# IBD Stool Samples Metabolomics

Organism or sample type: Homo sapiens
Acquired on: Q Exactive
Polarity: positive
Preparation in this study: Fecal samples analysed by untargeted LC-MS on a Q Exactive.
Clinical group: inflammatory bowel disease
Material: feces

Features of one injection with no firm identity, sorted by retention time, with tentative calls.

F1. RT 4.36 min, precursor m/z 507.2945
67.0546|155 C5H7+; 69.0703|174 C5H9+; 79.0544|160 C6H7+; 81.0702|555 C6H9+; 83.0857|117 C6H11+; 85.0650|184 C5H9O+;
95.0856|262 C7H11+; 99.0807|251 C6H11O+; 105.0701|115 C8H9+; 107.0856|156 C8H11+; 109.1015|168 C8H13+; 117.0703|99 C9H9+;
119.0859|125 C9H11+; 121.1015|160 C9H13+; 131.0859|139 C10H11+; 133.1015|188 C10H13+; 135.0811|91 C9H11O+; 135.1175|117 C10H15+;
145.1015|143 C11H13+; 147.1172|142 C11H15+; 149.0964|124 C10H13O+; 157.1016|196 C12H13+; 159.1171|135 C12H15+; 161.0964|90 C11H13O+;
161.1329|215 C12H17+; 173.1328|148 C13H17+; 185.1329|118 C14H17+; 199.1490|90 C15H19+; 205.1230|167 C13H17O2+; 217.1230|115 C14H17O2+;
237.1481|93 C14H21O3+; 249.1092|128; 253.1422|132; 279.1740|98; 281.1720|91; 507.2942|1000 C28H43O8+ precursor
Annotation: Best ion formula, uncertain: C28H43O8+. This spectrum alone may not be enough to confirm it.

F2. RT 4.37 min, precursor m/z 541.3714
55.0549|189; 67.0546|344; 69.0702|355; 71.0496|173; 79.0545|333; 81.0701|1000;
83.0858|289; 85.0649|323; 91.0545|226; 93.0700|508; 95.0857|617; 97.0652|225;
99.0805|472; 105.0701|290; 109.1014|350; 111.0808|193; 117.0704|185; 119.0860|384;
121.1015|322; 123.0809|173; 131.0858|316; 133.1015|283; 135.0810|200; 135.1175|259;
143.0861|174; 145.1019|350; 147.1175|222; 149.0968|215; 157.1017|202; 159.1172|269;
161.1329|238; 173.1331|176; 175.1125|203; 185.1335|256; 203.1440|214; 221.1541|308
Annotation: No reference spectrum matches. Ranked ion formulas (unconfirmed): C34H53O3S+ (100% of fragment height); C28H54NaO8+ (100% of fragment height). Under C34H53O3S+: fragment formulas: 221.1541 C14H21O2+, 203.1440 C14H19O+, 185.1335 C14H17+, 175.1125 C12H15O+, 173.1331 C13H17+, 161.1329 C12H17+, 159.1172 C12H15+, 157.1017 C12H13+, 149.0968 C10H13O+, 147.1175 C11H15+, 145.1019 C11H13+, 143.0861 C11H11+, 135.1175 C10H15+, 135.0810 C9H11O+, 133.1015 C10H13+, 131.0858 C10H11+, 123.0809 C8H11O+, 121.1015 C9H13+, 119.0860 C9H11+, 117.0704 C9H9+, 111.0808 C7H11O+, 109.1014 C8H13+, 105.0701 C8H9+, 99.0805 C6H11O+, 97.0652 C6H9O+, 95.0857 C7H11+, 93.0700 C7H9+, 91.0545 C7H7+, 85.0649 C5H9O+, 83.0858 C6H11+, 81.0701 C6H9+, 79.0545 C6H7+, 71.0496 C4H7O+, 69.0702 C5H9+, 67.0546 C5H7+, 55.0549 C4H7+.

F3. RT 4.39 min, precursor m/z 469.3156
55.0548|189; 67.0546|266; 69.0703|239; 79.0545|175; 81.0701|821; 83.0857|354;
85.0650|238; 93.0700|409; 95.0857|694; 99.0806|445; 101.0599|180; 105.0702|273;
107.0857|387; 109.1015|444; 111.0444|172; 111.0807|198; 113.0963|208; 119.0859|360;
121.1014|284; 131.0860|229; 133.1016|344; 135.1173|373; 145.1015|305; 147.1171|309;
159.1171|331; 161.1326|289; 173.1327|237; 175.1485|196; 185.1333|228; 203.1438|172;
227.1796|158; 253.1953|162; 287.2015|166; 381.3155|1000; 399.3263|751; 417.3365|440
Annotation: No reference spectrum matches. Formula: undetermined. Fragments with one fitting formula: 173.1327 C13H17+, 161.1326 C12H17+, 159.1171 C12H15+, 147.1171 C11H15+, 145.1015 C11H13+, 135.1173 C10H15+, 133.1016 C10H13+, 131.0860 C10H11+, 121.1014 C9H13+, 119.0859 C9H11+, 113.0963 C7H13O+, 111.0807 C7H11O+, 111.0444 C6H7O2+, 109.1015 C8H13+, 107.0857 C8H11+, 105.0702 C8H9+, 101.0599 C5H9O2+, 99.0806 C6H11O+, 95.0857 C7H11+, 93.0700 C7H9+, 85.0650 C5H9O+, 83.0857 C6H11+, 81.0701 C6H9+, 79.0545 C6H7+, 69.0703 C5H9+, 67.0546 C5H7+, 55.0548 C4H7+.

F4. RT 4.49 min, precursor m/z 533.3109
55.0548|140 C4H7+; 67.0546|108 C5H7+; 69.0703|105 C5H9+; 79.0545|94 C6H7+; 81.0701|248 C6H9+; 83.0857|110 C6H11+;
85.0649|156 C5H9O+; 91.8895|185; 93.0699|119 C7H9+; 95.0856|266 C7H11+; 99.0806|110 C6H11O+; 107.0857|198 C8H11+;
109.1014|303 C8H13+; 119.0858|150 C9H11+; 121.0652|109 C8H9O+; 121.1016|156 C9H13+; 131.0859|141 C10H11+; 135.1175|91 C10H15+;
142.9485|121; 147.1173|97 C11H15+; 149.1327|96 C11H17+; 161.1329|126 C12H17+; 185.1330|100 C14H17+; 195.1390|94 C12H19O2+;
215.1794|131 C16H23+; 277.1429|95; 295.1518|158; 297.1672|133; 365.3206|377 C27H41+; 366.3241|111;
383.3319|475 C27H43O+; 384.3353|117; 401.3420|833 C27H45O2+; 410.3059|153; 428.3163|131; 533.3100|1000 C30H45O8+ precursor
Annotation: Best ion formula, uncertain: C30H45O8+.

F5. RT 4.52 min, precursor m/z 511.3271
67.0546|419 C5H7+; 69.0703|342 C5H9+; 71.0495|258 C4H7O+; 79.0545|306 C6H7+; 81.0701|1000 C6H9+; 85.0649|321 C5H9O+;
91.0542|334 C7H7+; 93.0700|583 C7H9+; 95.0856|783 C7H11+; 99.0805|457 C6H11O+; 105.0701|300 C8H9+; 107.0856|393 C8H11+;
109.1015|248 C8H13+; 117.0701|316 C9H9+; 119.0859|451 C9H11+; 121.1015|487 C9H13+; 131.0858|425 C10H11+; 133.1016|365 C10H13+;
135.0808|286 C9H11O+; 135.1172|309 C10H15+; 145.1015|341 C11H13+; 147.0807|277 C10H11O+; 147.1169|353 C11H15+; 157.1014|255 C12H13+;
159.1169|536 C12H15+; 161.0962|260 C11H13O+; 161.1327|389 C12H17+; 171.1171|388 C13H15+; 173.1329|336 C13H17+; 175.1118|261 C12H15O+;
183.1173|416 C14H15+; 199.1125|248 C14H15O+; 201.1282|332 C14H17O+; 217.1224|348 C14H17O2+; 219.1384|455 C14H19O2+; 221.1538|343 C14H21O2+
Annotation: C28H47O8+; most likely C28H46O8 as [M+H]+. No structure assigned.

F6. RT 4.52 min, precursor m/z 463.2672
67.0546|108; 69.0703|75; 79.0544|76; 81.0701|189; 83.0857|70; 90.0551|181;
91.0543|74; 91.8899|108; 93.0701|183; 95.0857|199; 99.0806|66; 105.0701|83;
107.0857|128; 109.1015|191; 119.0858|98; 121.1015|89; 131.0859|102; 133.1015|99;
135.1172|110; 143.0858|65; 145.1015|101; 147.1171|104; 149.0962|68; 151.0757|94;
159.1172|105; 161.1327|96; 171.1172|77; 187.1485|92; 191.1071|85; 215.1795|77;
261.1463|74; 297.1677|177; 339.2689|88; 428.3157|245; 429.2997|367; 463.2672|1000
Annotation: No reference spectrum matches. Formula: undetermined. Fragments with one fitting formula: 171.1172 C13H15+, 161.1327 C12H17+, 159.1172 C12H15+, 149.0962 C10H13O+, 147.1171 C11H15+, 145.1015 C11H13+, 143.0858 C11H11+, 135.1172 C10H15+, 133.1015 C10H13+, 131.0859 C10H11+, 121.1015 C9H13+, 119.0858 C9H11+, 109.1015 C8H13+, 107.0857 C8H11+, 105.0701 C8H9+, 99.0806 C6H11O+, 95.0857 C7H11+, 93.0701 C7H9+, 91.0543 C7H7+, 90.0551 C3H8NO2+, 83.0857 C6H11+, 81.0701 C6H9+, 79.0544 C6H7+, 69.0703 C5H9+, 67.0546 C5H7+.

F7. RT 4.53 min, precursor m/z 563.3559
67.0547|38 C5H7+; 81.0701|81 C6H9+; 82.0807|38; 91.8885|67; 91.8908|55; 95.0856|38 C7H11+;
125.1054|40; 133.1016|51 C10H13+; 140.0687|88; 167.1187|37; 262.0654|48; 281.1739|48 C14H26NaO4+;
289.1772|84 C16H26NaO3+; 291.1930|58 C16H28NaO3+; 297.1670|142 C14H26NaO5+; 305.1725|95 C16H26NaO4+; 325.1991|59 C16H30NaO5+; 414.8459|48;
545.3480|57 C30H50NaO7+; 563.3553|1000 C30H52NaO8+ precursor
Annotation: Best ion formula, uncertain: C30H52NaO8+.

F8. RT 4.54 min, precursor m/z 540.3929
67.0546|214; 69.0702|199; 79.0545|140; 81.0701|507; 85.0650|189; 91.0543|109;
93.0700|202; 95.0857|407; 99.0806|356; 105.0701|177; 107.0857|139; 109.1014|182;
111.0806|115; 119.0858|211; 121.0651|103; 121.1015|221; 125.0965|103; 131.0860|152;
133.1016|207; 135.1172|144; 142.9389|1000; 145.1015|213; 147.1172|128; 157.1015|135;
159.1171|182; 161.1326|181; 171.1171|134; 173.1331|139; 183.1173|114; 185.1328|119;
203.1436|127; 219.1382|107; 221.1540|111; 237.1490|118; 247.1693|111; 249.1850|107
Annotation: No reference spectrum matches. Formula: undetermined. Fragments with one fitting formula: 173.1331 C13H17+, 171.1171 C13H15+, 161.1326 C12H17+, 159.1171 C12H15+, 157.1015 C12H13+, 147.1172 C11H15+, 145.1015 C11H13+, 135.1172 C10H15+, 133.1016 C10H13+, 131.0860 C10H11+, 125.0965 C8H13O+, 121.1015 C9H13+, 121.0651 C8H9O+, 119.0858 C9H11+, 111.0806 C7H11O+, 109.1014 C8H13+, 107.0857 C8H11+, 105.0701 C8H9+, 99.0806 C6H11O+, 95.0857 C7H11+, 93.0700 C7H9+, 91.0543 C7H7+, 85.0650 C5H9O+, 81.0701 C6H9+, 79.0545 C6H7+, 69.0702 C5H9+, 67.0546 C5H7+.
